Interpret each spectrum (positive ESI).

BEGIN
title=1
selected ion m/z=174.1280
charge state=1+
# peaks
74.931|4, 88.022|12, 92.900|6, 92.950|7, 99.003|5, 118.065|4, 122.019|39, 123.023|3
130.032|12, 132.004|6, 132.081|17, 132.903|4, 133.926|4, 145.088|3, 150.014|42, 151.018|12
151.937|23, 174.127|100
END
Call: Best ion formula, uncertain: C12H16N+. The call may need more than this one scan. Some main peaks are unassigned, so the spectrum may be mixed. Retention 4.6 min.

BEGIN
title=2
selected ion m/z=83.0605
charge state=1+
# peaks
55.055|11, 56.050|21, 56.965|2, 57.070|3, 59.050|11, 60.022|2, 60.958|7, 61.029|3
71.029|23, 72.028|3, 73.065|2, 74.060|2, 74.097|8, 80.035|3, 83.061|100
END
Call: Composition C4H7N2+; not identified further. A better scan would help confirm this. Retention 4.7 min.

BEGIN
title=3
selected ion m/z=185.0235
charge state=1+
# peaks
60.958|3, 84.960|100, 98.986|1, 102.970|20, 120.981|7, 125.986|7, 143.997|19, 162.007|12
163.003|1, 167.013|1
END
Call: Probably not a sample metabolite as such: calcium adduct ion, CaC5H9N2O3+. (p = 0.93). Retention 4.7 min.

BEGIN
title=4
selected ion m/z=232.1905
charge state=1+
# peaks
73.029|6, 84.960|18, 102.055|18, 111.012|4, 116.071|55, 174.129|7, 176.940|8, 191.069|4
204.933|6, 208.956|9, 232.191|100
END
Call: Best ion formula, uncertain: C12H26NO3+. The call may need more than this one scan. (p = 0.61). Retention 4.7 min.
Assigned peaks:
- 73.029 C3H5O2+ (loss of C9H21NO)
- 102.055 C4H8NO2+ (loss of C8H18O)
- 116.071 C5H10NO2+ (loss of C7H16O)
- 232.191 precursor

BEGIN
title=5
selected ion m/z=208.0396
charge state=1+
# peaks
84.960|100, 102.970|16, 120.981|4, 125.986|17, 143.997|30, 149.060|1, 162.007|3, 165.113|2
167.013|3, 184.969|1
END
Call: Probably not a sample metabolite as such: calcium adduct ion, CaC7H10N3O2+. (p = 0.80). Retention 4.7 min.

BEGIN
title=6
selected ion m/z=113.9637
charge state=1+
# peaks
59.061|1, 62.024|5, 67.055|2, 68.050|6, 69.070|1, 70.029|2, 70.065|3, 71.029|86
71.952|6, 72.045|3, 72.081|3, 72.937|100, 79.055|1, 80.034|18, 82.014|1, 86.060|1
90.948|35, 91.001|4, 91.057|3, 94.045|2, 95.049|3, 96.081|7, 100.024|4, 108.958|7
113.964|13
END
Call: Probably not a sample metabolite as such: iron adduct ion, FeC2H4NO+. (p = 0.97). Retention 4.7 min.

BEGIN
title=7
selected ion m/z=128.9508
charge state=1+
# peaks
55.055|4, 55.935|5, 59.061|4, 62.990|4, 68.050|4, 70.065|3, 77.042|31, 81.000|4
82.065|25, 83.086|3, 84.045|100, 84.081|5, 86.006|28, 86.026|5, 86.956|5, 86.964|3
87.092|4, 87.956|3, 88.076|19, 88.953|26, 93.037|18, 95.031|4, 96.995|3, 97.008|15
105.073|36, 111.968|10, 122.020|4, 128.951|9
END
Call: Best ion formula, uncertain: C2H3Cl2O2+. The call may need more than this one scan. Some main peaks are unassigned, so the spectrum may be mixed. Retention 4.8 min.

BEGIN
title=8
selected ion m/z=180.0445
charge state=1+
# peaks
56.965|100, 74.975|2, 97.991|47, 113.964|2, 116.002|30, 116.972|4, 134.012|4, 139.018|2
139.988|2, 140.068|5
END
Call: Probably not a sample metabolite as such: calcium adduct ion, CaC6H10N3O+. (p = 0.94). Retention 4.9 min.

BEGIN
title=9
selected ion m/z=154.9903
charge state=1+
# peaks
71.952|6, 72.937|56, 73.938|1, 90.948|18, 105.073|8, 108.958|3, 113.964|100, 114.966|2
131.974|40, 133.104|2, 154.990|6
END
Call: Reads as inorganic or metal-containing ion. (p = 0.80). Retention 4.9 min.

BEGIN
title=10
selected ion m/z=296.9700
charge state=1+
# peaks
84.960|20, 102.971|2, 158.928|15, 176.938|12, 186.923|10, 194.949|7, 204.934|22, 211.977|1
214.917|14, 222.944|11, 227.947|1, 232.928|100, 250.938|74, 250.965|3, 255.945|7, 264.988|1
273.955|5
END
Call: Reads as inorganic or metal-containing ion. (p = 0.80). Retention 4.9 min.

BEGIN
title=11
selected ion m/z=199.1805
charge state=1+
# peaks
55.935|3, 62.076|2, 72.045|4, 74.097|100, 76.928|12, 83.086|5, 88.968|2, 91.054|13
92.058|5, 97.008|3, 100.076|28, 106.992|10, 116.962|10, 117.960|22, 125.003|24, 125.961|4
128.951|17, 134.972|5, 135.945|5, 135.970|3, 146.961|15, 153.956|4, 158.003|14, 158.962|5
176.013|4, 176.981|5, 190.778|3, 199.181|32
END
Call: Best ion formula, uncertain: C11H23N2O+. (p = 0.57). Retention 5.0 min.
Assigned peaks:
- 74.097 C4H12N+ (loss of C7H11NO)
- 83.086 C6H11+ (loss of C5H12N2O)
- 91.054 C7H7+ (loss of C4H16N2O)
- 100.076 C5H10NO+ (loss of C6H13N)
- 199.181 precursor
Possible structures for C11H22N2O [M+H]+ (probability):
- 3-cyclohexyl-1,1-diethylurea, CCN(CC)C(=O)NC1CCCCC1: 0.16
- something else: 0.84

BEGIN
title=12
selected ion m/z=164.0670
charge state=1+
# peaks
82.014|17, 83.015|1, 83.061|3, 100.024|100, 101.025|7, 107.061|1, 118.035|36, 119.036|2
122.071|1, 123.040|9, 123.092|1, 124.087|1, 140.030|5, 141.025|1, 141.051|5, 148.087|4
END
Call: Probably not a sample metabolite as such: magnesium adduct ion, MgC6H10N3O+. (p = 0.56). Retention 5.0 min.

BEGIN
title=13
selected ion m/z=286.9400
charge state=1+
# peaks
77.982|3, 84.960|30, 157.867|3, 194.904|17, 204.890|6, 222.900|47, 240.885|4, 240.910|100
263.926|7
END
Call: Reads as inorganic or metal-containing ion. (p = 0.80). Retention 5.0 min.

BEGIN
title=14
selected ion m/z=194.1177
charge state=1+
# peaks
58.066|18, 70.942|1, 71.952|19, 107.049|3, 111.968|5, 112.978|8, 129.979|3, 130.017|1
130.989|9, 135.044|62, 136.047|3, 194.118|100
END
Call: Ion C11H16NO2+, likely [M]+ of C11H16NO2; structure open. (p = 0.81). Retention 5.1 min.
Assigned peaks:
- 58.066 C3H8N+ (loss of C8H8O2)
- 107.049 C7H7O+ (loss of C4H9NO)
- 135.044 C8H7O2+ (loss of C3H9N)
- 194.118 precursor
Possible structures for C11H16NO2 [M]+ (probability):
- (4-carboxyphenyl)methyl-trimethylazanium, C[N+](C)(C)Cc1ccc(C(=O)O)cc1: 0.48
- (3-carboxyphenyl)methyl-trimethylazanium, C[N+](C)(C)Cc1cccc(C(=O)O)c1: 0.03
- something else: 0.49

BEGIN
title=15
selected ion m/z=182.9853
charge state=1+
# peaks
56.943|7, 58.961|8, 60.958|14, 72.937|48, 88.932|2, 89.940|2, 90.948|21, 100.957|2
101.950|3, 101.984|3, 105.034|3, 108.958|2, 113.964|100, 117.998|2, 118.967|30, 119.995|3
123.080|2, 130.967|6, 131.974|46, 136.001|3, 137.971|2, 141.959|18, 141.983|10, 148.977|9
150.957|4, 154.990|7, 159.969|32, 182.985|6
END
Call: Reads as inorganic or metal-containing ion. (p = 0.80). Retention 5.1 min.

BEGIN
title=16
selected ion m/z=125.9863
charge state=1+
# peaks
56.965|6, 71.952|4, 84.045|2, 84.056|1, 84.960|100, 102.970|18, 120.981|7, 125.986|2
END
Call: Probably not a sample metabolite as such: calcium adduct ion, CaC3H4NO2+. (p = 0.65). Retention 5.1 min.

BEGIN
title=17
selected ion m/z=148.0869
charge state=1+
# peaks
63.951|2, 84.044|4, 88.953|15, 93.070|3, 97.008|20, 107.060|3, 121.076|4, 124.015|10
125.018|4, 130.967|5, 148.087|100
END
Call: Best ion formula, uncertain: C8H10N3+. Another ion of the same compound would help confirm this. Retention 5.1 min.

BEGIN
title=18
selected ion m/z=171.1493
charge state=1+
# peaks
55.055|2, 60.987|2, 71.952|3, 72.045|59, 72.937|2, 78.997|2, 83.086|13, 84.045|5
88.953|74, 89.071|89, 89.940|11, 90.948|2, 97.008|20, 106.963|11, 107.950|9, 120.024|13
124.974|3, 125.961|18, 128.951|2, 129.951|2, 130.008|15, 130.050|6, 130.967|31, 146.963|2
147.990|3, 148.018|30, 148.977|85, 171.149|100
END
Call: Composition C9H19N2O+; not identified further. Some main peaks are unassigned, so the spectrum may be mixed. Retention 5.1 min.

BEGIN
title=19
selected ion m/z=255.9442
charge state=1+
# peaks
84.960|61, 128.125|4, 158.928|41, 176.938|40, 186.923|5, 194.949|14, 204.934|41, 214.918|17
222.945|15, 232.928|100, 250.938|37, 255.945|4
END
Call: Reads as inorganic or metal-containing ion. (p = 0.80). Retention 5.2 min.

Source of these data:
Acquired on: Q Exactive
Study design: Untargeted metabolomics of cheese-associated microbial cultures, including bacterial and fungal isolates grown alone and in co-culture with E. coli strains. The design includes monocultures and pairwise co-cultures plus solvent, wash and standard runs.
Sample: run type: blank; method: C18 RP-UHPLC positive, Q Exactive
Data set: cheese cultures - Jan 2018
Accession: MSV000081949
